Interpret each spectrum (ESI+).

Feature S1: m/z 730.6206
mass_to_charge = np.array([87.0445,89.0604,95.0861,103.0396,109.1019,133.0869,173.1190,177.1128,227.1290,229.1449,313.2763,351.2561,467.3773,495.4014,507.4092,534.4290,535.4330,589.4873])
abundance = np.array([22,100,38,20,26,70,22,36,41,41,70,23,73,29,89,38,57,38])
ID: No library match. No formula scored well. Low-mass fragments fit 103.0396 C4H7O3+, 95.0861 C7H11+, 87.0445 C4H7O2+. Observed at 4.7 min. CE 35.

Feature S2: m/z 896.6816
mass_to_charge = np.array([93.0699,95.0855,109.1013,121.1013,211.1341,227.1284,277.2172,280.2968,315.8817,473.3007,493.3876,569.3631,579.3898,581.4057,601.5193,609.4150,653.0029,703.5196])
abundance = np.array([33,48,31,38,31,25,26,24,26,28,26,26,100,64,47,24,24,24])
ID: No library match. No formula scored well. Low-mass fragments fit 109.1013 C8H13+, 95.0855 C7H11+, 93.0699 C7H9+. Observed at 4.7 min. CE 35.

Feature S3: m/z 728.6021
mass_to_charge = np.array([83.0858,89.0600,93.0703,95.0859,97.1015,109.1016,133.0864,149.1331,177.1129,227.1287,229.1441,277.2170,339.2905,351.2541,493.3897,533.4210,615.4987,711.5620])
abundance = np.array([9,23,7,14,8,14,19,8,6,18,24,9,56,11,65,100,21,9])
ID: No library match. No formula scored well. Low-mass fragments fit 149.1331 C11H17+, 109.1016 C8H13+, 97.1015 C7H13+, 95.0859 C7H11+, 93.0703 C7H9+, 89.0600 C4H9O2+, 83.0858 C6H11+. Observed at 4.7 min. CE 35.

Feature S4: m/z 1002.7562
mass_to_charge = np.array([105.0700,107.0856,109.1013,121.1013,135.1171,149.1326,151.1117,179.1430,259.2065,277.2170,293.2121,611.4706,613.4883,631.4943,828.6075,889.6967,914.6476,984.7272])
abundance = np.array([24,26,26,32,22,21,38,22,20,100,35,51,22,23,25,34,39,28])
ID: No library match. No formula scored well. Low-mass fragments fit 151.1117 C10H15O+, 149.1326 C11H17+, 109.1013 C8H13+, 107.0856 C8H11+, 105.0700 C8H9+. Observed at 4.7 min. CE 35.

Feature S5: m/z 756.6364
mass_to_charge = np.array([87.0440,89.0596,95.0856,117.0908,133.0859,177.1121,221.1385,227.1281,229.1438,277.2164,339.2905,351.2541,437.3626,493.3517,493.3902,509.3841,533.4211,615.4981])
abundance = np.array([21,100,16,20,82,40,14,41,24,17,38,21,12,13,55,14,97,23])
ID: Ion formula probably C44H86NO8+. A better scan would help confirm this. Estimated probability 0.78. The spectrum may be mixed. Observed at 4.8 min. CE 35.
Peak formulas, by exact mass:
87.0440 C4H7O2+
95.0856 C7H11+
117.0908 C6H13O2+
227.1281 C12H19O4+
229.1438 C12H21O4+
277.2164 C18H29O2+
339.2905 C21H39O3+
351.2541 C21H35O4+
437.3626 C27H49O4+

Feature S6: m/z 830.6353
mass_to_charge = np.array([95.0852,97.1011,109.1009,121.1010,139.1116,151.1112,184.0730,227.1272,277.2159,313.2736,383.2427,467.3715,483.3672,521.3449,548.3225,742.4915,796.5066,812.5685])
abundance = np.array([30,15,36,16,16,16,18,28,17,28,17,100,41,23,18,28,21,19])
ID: Ion formula probably C46H88NO11+. Another ion of the same compound would help confirm this. Estimated probability 0.57. Observed at 4.8 min. CE 35.
Peak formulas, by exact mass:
95.0852 C7H11+
97.1011 C7H13+
109.1009 C8H13+
139.1116 C9H15O+
151.1112 C10H15O+
184.0730 C9H12O4+•
227.1272 C12H19O4+
277.2159 C18H29O2+
313.2736 C19H37O3+
383.2427 C21H35O6+
467.3715 C28H51O5+
483.3672 C28H51O6+

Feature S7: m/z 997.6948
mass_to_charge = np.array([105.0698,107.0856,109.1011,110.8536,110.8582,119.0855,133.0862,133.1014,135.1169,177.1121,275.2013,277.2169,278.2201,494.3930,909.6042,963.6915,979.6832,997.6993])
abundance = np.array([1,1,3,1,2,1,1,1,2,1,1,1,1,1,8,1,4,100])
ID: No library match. No formula scored well. Losses from the precursor: H2O to 979.6832. Low-mass fragments fit 119.0855 C9H11+, 109.1011 C8H13+, 107.0856 C8H11+, 105.0698 C8H9+. Observed at 4.8 min. CE 35.

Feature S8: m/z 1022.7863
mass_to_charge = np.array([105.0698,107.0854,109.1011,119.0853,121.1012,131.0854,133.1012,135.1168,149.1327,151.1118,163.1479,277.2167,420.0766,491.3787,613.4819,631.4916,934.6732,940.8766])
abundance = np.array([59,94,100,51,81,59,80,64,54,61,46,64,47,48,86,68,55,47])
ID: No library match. No formula scored well. Low-mass fragments fit 163.1479 C12H19+, 151.1118 C10H15O+, 149.1327 C11H17+, 131.0854 C10H11+, 119.0853 C9H11+, 109.1011 C8H13+, 107.0854 C8H11+, 105.0698 C8H9+. Observed at 4.8 min. CE 35.

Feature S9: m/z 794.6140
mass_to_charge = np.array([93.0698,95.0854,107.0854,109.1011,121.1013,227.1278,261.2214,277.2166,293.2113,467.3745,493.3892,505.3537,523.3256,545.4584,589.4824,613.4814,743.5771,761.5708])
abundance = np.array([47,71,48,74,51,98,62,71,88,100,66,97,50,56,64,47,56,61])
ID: Ion formula probably C46H84NO9+. Another ion of the same compound would help confirm this. Estimated probability 0.73. Observed at 4.8 min. CE 35.
Peak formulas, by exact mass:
93.0698 C7H9+
95.0854 C7H11+
107.0854 C8H11+
109.1011 C8H13+
227.1278 C12H19O4+
261.2214 C18H29O+
277.2166 C18H29O2+
293.2113 C18H29O3+
467.3745 C28H51O5+
493.3892 C30H53O5+
505.3537 C30H49O6+
523.3256 C29H47O8+
545.4584 C35H61O4+
589.4824 C37H65O5+

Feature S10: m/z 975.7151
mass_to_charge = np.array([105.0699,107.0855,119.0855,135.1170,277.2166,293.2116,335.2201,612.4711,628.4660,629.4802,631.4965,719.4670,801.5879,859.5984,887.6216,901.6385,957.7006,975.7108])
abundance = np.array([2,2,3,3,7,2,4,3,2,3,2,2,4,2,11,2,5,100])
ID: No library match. No formula scored well. Losses from the precursor: H2O to 957.7006. Low-mass fragments fit 119.0855 C9H11+, 107.0855 C8H11+, 105.0699 C8H9+. Observed at 4.8 min. CE 35.

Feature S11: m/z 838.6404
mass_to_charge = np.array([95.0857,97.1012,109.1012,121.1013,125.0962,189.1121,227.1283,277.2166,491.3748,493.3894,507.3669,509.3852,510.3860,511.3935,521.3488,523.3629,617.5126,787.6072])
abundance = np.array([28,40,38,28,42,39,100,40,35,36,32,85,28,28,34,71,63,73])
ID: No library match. No formula scored well. Low-mass fragments fit 125.0962 C8H13O+, 109.1012 C8H13+, 97.1012 C7H13+, 95.0857 C7H11+. Observed at 4.8 min. CE 35.

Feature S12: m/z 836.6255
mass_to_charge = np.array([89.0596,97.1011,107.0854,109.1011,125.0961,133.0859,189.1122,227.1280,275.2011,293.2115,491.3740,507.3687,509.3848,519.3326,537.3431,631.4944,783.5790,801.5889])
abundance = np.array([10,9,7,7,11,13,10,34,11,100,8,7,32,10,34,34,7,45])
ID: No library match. No formula scored well. Losses from the precursor: H2O + NH3 to 801.5889. Low-mass fragments fit 125.0961 C8H13O+, 109.1011 C8H13+, 107.0854 C8H11+, 97.1011 C7H13+, 89.0596 C4H9O2+. The spectrum may be mixed. Observed at 4.8 min. CE 35.

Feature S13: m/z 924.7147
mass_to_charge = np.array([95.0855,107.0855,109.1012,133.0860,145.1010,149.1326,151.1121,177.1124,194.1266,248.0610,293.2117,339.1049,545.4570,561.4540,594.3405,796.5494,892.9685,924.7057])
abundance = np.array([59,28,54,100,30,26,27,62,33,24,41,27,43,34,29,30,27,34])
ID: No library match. No formula scored well. Low-mass fragments fit 151.1121 C10H15O+, 149.1326 C11H17+, 145.1010 C11H13+, 109.1012 C8H13+, 107.0855 C8H11+, 95.0855 C7H11+. Observed at 4.8 min. CE 35.

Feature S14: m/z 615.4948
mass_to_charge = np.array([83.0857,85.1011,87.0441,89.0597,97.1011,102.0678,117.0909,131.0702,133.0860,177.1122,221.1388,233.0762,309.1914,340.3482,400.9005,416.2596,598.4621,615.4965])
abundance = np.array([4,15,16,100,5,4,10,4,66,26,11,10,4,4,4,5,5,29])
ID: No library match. Ranked ion formulas (unconfirmed): C34H67N2O7+, score 0.68. Assuming C34H67N2O7+: main product ions: 309.1914 C14H29O7+, 233.0762 C8H13N2O6+, 131.0702 C6H11O3+, 117.0909 C6H13O2+, 97.1011 C7H13+, 87.0441 C4H7O2+, 85.1011 C6H13+, 83.0857 C6H11+. The spectrum may be mixed. Observed at 4.8 min. CE 35.

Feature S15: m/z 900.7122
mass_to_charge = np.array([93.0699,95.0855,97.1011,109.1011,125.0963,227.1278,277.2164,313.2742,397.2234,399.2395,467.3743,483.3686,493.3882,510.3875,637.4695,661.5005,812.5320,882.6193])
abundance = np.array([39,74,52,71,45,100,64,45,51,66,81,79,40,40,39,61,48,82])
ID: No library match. No formula scored well. Low-mass fragments fit 125.0963 C8H13O+, 109.1011 C8H13+, 97.1011 C7H13+, 95.0855 C7H11+, 93.0699 C7H9+. Observed at 4.8 min. CE 35.

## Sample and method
Sample origin: Homo sapiens
Mass spectrometer: Obitrap ID-X Tribrid
Study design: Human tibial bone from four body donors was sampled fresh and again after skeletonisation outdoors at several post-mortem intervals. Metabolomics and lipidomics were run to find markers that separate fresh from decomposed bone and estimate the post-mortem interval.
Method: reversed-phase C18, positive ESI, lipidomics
Material: tibial bone
Decomposition stage: Fresh
Clinical group: deceased body donor
Time: 2-10 days (fresh, pre-placement)
Data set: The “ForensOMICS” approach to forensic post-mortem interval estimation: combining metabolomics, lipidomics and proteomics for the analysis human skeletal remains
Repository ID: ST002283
